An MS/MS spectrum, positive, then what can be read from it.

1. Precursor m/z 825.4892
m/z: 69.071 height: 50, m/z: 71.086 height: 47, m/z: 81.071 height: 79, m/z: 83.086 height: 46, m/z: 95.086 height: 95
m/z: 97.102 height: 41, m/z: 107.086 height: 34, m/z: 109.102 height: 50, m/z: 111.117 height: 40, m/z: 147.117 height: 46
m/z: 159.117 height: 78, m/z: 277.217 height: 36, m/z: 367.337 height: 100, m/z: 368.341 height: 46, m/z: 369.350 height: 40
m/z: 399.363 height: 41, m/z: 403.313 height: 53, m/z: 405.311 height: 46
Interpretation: Low-mass fragments fit 111.117 C8H15+, 109.102 C8H13+, 107.086 C8H11+, 97.102 C7H13+, 95.086 C7H11+, 83.086 C6H11+, 81.071 C6H9+, 71.086 C5H11+, 69.071 C5H9+. Formula: undetermined. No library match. Retention time: 940 s.

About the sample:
MS platform: Q-Exactive
Preparation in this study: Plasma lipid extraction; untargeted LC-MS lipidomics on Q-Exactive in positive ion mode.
Run type: pooled QC
Study: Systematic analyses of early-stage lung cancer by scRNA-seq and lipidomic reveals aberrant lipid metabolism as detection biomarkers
